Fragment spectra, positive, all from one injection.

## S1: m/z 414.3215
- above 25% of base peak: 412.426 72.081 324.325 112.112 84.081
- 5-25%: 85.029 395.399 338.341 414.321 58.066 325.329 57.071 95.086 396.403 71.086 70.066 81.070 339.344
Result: Composition C23H44NO5+; not identified further. Likely class: Fatty Acyls. This scan alone may not settle the call. Estimated probability 0.91. RT 2.8 min.
Fragment ions: m/z 57.071 C4H9+ | m/z 58.066 C3H8N+ | m/z 70.066 C4H8N+ | m/z 71.086 C5H11+ | m/z 72.081 C4H10N+ | m/z 81.070 C6H9+ | m/z 84.081 C5H10N+ | m/z 85.029 C4H5O2+ | m/z 95.086 C7H11+ | m/z 112.112 C7H14N+ | m/z 324.325 C21H42NO+ | m/z 414.321 C23H44NO5+ (precursor)

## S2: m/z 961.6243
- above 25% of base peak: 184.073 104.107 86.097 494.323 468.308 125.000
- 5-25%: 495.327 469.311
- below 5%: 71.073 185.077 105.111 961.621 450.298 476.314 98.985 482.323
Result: Small ions: 104.107 C5H14NO+, 86.097 C5H12N+. Often a marker: 104.107 (choline); isomers are possible. RT 2.9 min.

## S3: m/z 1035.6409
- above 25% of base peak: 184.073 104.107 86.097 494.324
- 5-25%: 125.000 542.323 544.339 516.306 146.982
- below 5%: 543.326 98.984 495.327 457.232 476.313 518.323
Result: A weak lead: LPC 18:3, C26H48NO7P, [2M+H]+. Another ion of the same compound would help confirm this. Estimated probability 0.69. RT 2.9 min.
Fragment ions: m/z 86.097 C5H12N+ | m/z 104.107 C5H14NO+ | m/z 125.000 C2H6O4P+ | m/z 184.073 C5H15NO4P+

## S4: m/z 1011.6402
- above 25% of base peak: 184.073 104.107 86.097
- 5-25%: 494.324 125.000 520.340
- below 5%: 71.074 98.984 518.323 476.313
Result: A weak lead: LPC 17:2, C25H48NO7P, [2M+H]+. Another ion of the same compound would help confirm this. Estimated probability 0.88. RT 2.9 min.
Fragment ions: m/z 86.097 C5H12N+ | m/z 104.107 C5H14NO+ | m/z 125.000 C2H6O4P+ | m/z 184.073 C5H15NO4P+

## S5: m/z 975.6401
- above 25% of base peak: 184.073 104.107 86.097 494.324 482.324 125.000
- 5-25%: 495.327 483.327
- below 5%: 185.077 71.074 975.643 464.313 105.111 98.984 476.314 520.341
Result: Small ions: 104.107 C5H14NO+, 86.097 C5H12N+. Often a marker: 104.107 (choline); isomers are possible. RT 2.9 min.

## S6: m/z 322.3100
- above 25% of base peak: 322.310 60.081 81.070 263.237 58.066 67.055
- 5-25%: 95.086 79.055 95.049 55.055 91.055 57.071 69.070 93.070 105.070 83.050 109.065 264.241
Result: Best ion formula, uncertain: C21H40NO+. Estimated probability 0.78. RT 3.0 min.
Fragment ions: m/z 55.055 C4H7+ | m/z 57.071 C4H9+ | m/z 58.066 C3H8N+ | m/z 60.081 C3H10N+ | m/z 67.055 C5H7+ | m/z 69.070 C5H9+ | m/z 79.055 C6H7+ | m/z 81.070 C6H9+ | m/z 83.050 C5H7O+ | m/z 91.055 C7H7+ | m/z 93.070 C7H9+ | m/z 95.049 C6H7O+ | m/z 95.086 C7H11+ | m/z 105.070 C8H9+ | m/z 109.065 C7H9O+ | m/z 263.237 C18H31O+ | m/z 322.310 C21H40NO+ (precursor)

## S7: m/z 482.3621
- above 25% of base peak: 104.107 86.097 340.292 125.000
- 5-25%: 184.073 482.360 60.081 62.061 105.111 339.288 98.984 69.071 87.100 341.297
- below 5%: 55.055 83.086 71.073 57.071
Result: A weak lead: LPC O-16:0, C24H52NO6P, [M+H]+. Estimated probability 0.57. RT 3.0 min.
Fragment ions: m/z 55.055 C4H7+ | m/z 57.071 C4H9+ | m/z 60.081 C3H10N+ | m/z 62.061 C2H8NO+ | m/z 69.071 C5H9+ | m/z 83.086 C6H11+ | m/z 86.097 C5H12N+ | m/z 98.984 H4O4P+ | m/z 104.107 C5H14NO+ | m/z 125.000 C2H6O4P+ | m/z 184.073 C5H15NO4P+ | m/z 339.288 C21H39O3+ | m/z 482.360 C24H53NO6P+ (precursor)

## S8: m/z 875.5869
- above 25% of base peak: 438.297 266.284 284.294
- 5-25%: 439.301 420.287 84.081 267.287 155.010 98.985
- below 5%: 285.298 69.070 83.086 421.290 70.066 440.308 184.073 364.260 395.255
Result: Best ion formula, uncertain: C42H89N2O12P2+. Estimated probability 0.58. RT 3.0 min.
Fragment ions: m/z 69.070 C5H9+ | m/z 84.081 C5H10N+ | m/z 98.985 H4O4P+ | m/z 155.010 C3H8O5P+ | m/z 266.284 C18H36N+ | m/z 284.294 C18H38NO+ | m/z 420.287 C21H43NO5P+ | m/z 438.297 C21H45NO6P+

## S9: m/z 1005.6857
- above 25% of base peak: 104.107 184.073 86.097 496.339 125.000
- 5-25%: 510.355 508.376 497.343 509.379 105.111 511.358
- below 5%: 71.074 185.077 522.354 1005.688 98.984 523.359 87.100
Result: Small ions: 104.107 C5H14NO+, 86.097 C5H12N+. Often a marker: 104.107 (choline); isomers are possible. RT 3.0 min.

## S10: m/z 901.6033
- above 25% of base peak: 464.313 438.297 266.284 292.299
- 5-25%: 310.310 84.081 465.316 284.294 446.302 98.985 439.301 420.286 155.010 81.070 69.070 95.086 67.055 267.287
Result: Small ions: 95.086 C7H11+, 84.081 C5H10N+, 81.070 C6H9+, 69.070 C5H9+, 67.055 C5H7+. Often a marker: 84.081 (lysine or pipecolate immonium); isomers are possible. RT 3.0 min.

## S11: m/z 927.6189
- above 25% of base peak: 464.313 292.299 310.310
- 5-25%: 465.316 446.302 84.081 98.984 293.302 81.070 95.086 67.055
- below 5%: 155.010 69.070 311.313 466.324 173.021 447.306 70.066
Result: Best ion formula, uncertain: C46H93N2O12P2+. Estimated probability 0.53. RT 3.0 min.
Fragment ions: m/z 67.055 C5H7+ | m/z 69.070 C5H9+ | m/z 81.070 C6H9+ | m/z 84.081 C5H10N+ | m/z 95.086 C7H11+ | m/z 98.984 H4O4P+ | m/z 155.010 C3H8O5P+ | m/z 173.021 C3H10O6P+ | m/z 292.299 C20H38N+ | m/z 310.310 C20H40NO+ | m/z 446.302 C23H45NO5P+ | m/z 464.313 C23H47NO6P+

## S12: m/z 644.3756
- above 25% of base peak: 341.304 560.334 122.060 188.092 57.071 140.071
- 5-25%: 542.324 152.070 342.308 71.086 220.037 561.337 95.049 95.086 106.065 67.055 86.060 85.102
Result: Likely formula C29H58NO12P ([M+H]+, ion C29H59NO12P+). Likely class: Glycerophospholipids. Estimated probability 0.84. RT 3.0 min.
Candidates for C29H58NO12P [M+H]+, with the chance of each: CCCCCCCCCCCCCCCCCC(=O)OCC(O)COP(=O)(O)OCCNCC1(O)OCC(O)C(O)C1O (30%) | CCCCCCCCCCCCCCCCCC(=O)OC(CO)COP(=O)(O)OCCNCC1(O)OCC(O)C(O)C1O (19%) | not listed (51%)
Fragment ions: m/z 57.071 C4H9+ | m/z 67.055 C5H7+ | m/z 71.086 C5H11+ | m/z 85.102 C6H13+ | m/z 86.060 C4H8NO+ | m/z 95.049 C6H7O+ | m/z 95.086 C7H11+ | m/z 106.065 C7H8N+ | m/z 122.060 C7H8NO+ | m/z 140.071 C7H10NO2+ | m/z 152.070 C8H10NO2+ | m/z 188.092 C8H14NO4+ | m/z 220.037 C7H11NO5P+ | m/z 341.304 C21H41O3+ | m/z 542.324 C28H49NO7P+

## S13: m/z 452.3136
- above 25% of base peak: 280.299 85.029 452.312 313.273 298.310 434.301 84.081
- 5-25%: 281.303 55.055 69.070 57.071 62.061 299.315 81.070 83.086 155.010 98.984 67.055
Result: A weak lead: LPE O-17:1, C22H46NO6P, [M+H]+. Estimated probability 0.59. RT 3.0 min.
Fragment ions: m/z 55.055 C4H7+ | m/z 57.071 C4H9+ | m/z 62.061 C2H8NO+ | m/z 67.055 C5H7+ | m/z 69.070 C5H9+ | m/z 81.070 C6H9+ | m/z 83.086 C6H11+ | m/z 84.081 C5H10N+ | m/z 85.029 C4H5O2+ | m/z 98.984 H4O4P+ | m/z 155.010 C3H8O5P+ | m/z 280.299 C19H38N+ | m/z 298.310 C19H40NO+ | m/z 313.273 C19H37O3+ | m/z 452.312 C22H47NO6P+ (precursor)

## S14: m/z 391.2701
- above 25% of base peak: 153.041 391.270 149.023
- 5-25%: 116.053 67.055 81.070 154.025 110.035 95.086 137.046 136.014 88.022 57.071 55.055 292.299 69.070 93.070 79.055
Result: Small ions: 110.035 C4H4N3O+, 95.086 C7H11+, 93.070 C7H9+, 81.070 C6H9+, 79.055 C6H7+, 69.070 C5H9+, 67.055 C5H7+, 57.071 C4H9+, 55.055 C4H7+. Tentative formulas, best first: C21H35N4O3+ (86% of fragment height). RT 3.0 min.

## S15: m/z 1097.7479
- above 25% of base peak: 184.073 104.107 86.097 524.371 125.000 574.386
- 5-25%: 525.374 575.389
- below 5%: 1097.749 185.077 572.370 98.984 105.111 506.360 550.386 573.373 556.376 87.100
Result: Best ion formula, uncertain: C54H112N2NaO14P2+. Estimated probability 0.54. RT 3.1 min.
Fragment ions: m/z 86.097 C5H12N+ | m/z 104.107 C5H14NO+ | m/z 1097.749 C54H112N2NaO14P2+ (precursor)

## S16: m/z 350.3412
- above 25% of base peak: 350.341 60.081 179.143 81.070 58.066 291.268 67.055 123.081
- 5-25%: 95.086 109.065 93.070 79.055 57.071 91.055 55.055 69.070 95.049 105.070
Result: Best ion formula, uncertain: C23H44NO+. Estimated probability 0.58. RT 3.1 min.
Candidates for C23H44NO [M]+, with the chance of each: CCCCCCCCCCCCCC=CC=CC(=O)CC[N+](C)(C)C (in silico) (14%) | not listed (86%)
Fragment ions: m/z 55.055 C4H7+ | m/z 57.071 C4H9+ | m/z 58.066 C3H8N+ | m/z 60.081 C3H10N+ | m/z 67.055 C5H7+ | m/z 69.070 C5H9+ | m/z 79.055 C6H7+ | m/z 81.070 C6H9+ | m/z 91.055 C7H7+ | m/z 93.070 C7H9+ | m/z 95.049 C6H7O+ | m/z 95.086 C7H11+ | m/z 105.070 C8H9+ | m/z 109.065 C7H9O+ | m/z 123.081 C8H11O+ | m/z 179.143 C12H19O+ | m/z 291.268 C20H35O+ | m/z 350.341 C23H44NO+ (precursor)

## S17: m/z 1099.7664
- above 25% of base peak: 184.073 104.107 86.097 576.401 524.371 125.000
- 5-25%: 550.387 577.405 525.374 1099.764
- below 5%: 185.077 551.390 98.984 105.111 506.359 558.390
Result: Best ion formula, uncertain: C56H113N2O14P2+. Likely class: Glycerophospholipids. Estimated probability 0.58. RT 3.1 min.
Fragment ions: m/z 86.097 C5H12N+ | m/z 98.984 H4O4P+ | m/z 104.107 C5H14NO+ | m/z 125.000 C2H6O4P+ | m/z 184.073 C5H15NO4P+ | m/z 1099.764 C56H113N2O14P2+ (precursor)

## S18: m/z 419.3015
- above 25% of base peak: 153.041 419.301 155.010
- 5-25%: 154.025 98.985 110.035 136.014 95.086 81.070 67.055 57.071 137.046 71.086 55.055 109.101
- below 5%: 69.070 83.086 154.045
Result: Best ion formula, uncertain: C23H39N4O3+. Estimated probability 0.55. RT 3.1 min.
Candidates for C23H38N4O3 [M+H]+, with the chance of each: CCCCCCCCCCCCCCCCCC(=O)n1cnc2c(=O)[nH]c(=O)[nH]c21 (in silico) (17%) | not listed (83%)
Fragment ions: m/z 55.055 C4H7+ | m/z 57.071 C4H9+ | m/z 67.055 C5H7+ | m/z 69.070 C5H9+ | m/z 71.086 C5H11+ | m/z 81.070 C6H9+ | m/z 83.086 C6H11+ | m/z 95.086 C7H11+ | m/z 109.101 C8H13+ | m/z 110.035 C4H4N3O+ | m/z 137.046 C5H5N4O+ | m/z 153.041 C5H5N4O2+ | m/z 154.025 C5H4N3O3+ | m/z 419.301 C23H39N4O3+ (precursor)

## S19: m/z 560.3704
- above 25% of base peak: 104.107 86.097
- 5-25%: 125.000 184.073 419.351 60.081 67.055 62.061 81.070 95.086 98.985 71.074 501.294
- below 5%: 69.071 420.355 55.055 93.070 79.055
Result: Best ion formula, uncertain: C27H56NNaO7P+. Likely class: Glycerophospholipids. Another ion of the same compound would help confirm this. Estimated probability 0.87. RT 3.1 min.
Fragment ions: m/z 55.055 C4H7+ | m/z 60.081 C3H10N+ | m/z 62.061 C2H8NO+ | m/z 67.055 C5H7+ | m/z 69.071 C5H9+ | m/z 81.070 C6H9+ | m/z 86.097 C5H12N+ | m/z 95.086 C7H11+ | m/z 104.107 C5H14NO+ | m/z 419.351 C25H48NaO3+ | m/z 501.294 C24H47NaO7P+

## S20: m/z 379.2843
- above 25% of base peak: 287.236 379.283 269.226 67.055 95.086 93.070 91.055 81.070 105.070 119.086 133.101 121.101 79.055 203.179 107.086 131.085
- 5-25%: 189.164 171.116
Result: A weak lead: MG 20:4, C23H38O4, [M+H]+. Estimated probability 0.61. RT 3.2 min.
Fragment ions: m/z 67.055 C5H7+ | m/z 79.055 C6H7+ | m/z 81.070 C6H9+ | m/z 91.055 C7H7+ | m/z 93.070 C7H9+ | m/z 95.086 C7H11+ | m/z 105.070 C8H9+ | m/z 107.086 C8H11+ | m/z 119.086 C9H11+ | m/z 121.101 C9H13+ | m/z 131.085 C10H11+ | m/z 133.101 C10H13+ | m/z 189.164 C14H21+ | m/z 203.179 C15H23+ | m/z 269.226 C20H29+ | m/z 287.236 C20H31O+ | m/z 379.283 C23H39O4+ (precursor)

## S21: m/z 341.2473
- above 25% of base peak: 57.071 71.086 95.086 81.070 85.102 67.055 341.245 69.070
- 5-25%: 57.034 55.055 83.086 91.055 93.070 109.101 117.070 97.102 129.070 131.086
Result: Best ion formula, uncertain: C21H34NaO2+. Another ion of the same compound would help confirm this. Estimated probability 0.72. RT 3.2 min.
Fragment ions: m/z 55.055 C4H7+ | m/z 57.034 C3H5O+ | m/z 57.071 C4H9+ | m/z 67.055 C5H7+ | m/z 69.070 C5H9+ | m/z 71.086 C5H11+ | m/z 81.070 C6H9+ | m/z 83.086 C6H11+ | m/z 85.102 C6H13+ | m/z 91.055 C7H7+ | m/z 93.070 C7H9+ | m/z 95.086 C7H11+ | m/z 97.102 C7H13+ | m/z 109.101 C8H13+ | m/z 117.070 C9H9+ | m/z 129.070 C10H9+ | m/z 131.086 C10H11+ | m/z 341.245 C21H34NaO2+ (precursor)

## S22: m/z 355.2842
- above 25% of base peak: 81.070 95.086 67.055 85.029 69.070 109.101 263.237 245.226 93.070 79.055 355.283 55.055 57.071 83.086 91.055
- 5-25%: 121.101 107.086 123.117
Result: Small ions: 123.117 C9H15+, 121.101 C9H13+, 109.101 C8H13+, 107.086 C8H11+, 95.086 C7H11+, 93.070 C7H9+, 91.055 C7H7+, 85.029 C4H5O2+, 83.086 C6H11+, 81.070 C6H9+, 79.055 C6H7+, 69.070 C5H9+, 67.055 C5H7+, 57.071 C4H9+, 55.055 C4H7+. Often a marker: 91.055 (benzyl or tropylium); isomers are possible. RT 3.2 min.

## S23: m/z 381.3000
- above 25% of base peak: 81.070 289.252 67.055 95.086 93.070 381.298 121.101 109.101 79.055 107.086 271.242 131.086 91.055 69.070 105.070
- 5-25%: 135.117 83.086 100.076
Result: Small ions: 135.117 C10H15+, 131.086 C10H11+, 121.101 C9H13+, 109.101 C8H13+, 107.086 C8H11+, 105.070 C8H9+, 95.086 C7H11+, 93.070 C7H9+, 91.055 C7H7+, 83.086 C6H11+, 81.070 C6H9+, 79.055 C6H7+, 69.070 C5H9+, 67.055 C5H7+. Often a marker: 91.055 (benzyl or tropylium); isomers are possible. RT 3.2 min.

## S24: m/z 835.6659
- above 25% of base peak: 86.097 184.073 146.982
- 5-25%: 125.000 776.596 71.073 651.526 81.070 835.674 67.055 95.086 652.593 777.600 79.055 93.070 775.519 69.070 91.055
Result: Best ion formula, uncertain: C47H93N2NaO6P+. Estimated probability 0.65. RT 3.3 min.
Fragment ions: m/z 67.055 C5H7+ | m/z 69.070 C5H9+ | m/z 79.055 C6H7+ | m/z 81.070 C6H9+ | m/z 86.097 C5H12N+ | m/z 91.055 C7H7+ | m/z 93.070 C7H9+ | m/z 95.086 C7H11+ | m/z 146.982 C2H5NaO4P+ | m/z 776.596 C44H84NNaO6P+ | m/z 835.674 C47H93N2NaO6P+ (precursor)

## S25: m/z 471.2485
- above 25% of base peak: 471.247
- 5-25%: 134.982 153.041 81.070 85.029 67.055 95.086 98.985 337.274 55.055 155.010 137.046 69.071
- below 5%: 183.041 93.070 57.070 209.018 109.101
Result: Likely formula C22H41O7P ([M+Na]+, ion C22H41NaO7P+). This scan alone may not settle the call. Estimated probability 0.81. RT 3.3 min.
Candidates for C22H41O7P [M+Na]+, with the chance of each: CCCCCC=CCC=CCCCCCCCC(=O)OCC(O)COP(=O)(O)OC (35%) | CCCCCC=CCC=CCCCCCCCC(=O)OC(CO)COP(=O)(O)OC (in silico) (3%) | not listed (62%)
Fragment ions: m/z 55.055 C4H7+ | m/z 57.070 C4H9+ | m/z 67.055 C5H7+ | m/z 69.071 C5H9+ | m/z 81.070 C6H9+ | m/z 85.029 C4H5O2+ | m/z 93.070 C7H9+ | m/z 95.086 C7H11+ | m/z 109.101 C8H13+ | m/z 134.982 CH5NaO4P+ | m/z 209.018 C4H11NaO6P+ | m/z 471.247 C22H41NaO7P+ (precursor)

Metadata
Organism: Mus musculus
MS platform: Q Exactive Plus
Preparation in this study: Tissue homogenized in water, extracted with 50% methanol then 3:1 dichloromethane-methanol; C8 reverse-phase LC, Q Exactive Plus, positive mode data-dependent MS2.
Treatment: benznidazole
Health: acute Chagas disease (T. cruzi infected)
Time: 10 days of treatment
Material: large intestine tissue
Intestine segment position: B
Title: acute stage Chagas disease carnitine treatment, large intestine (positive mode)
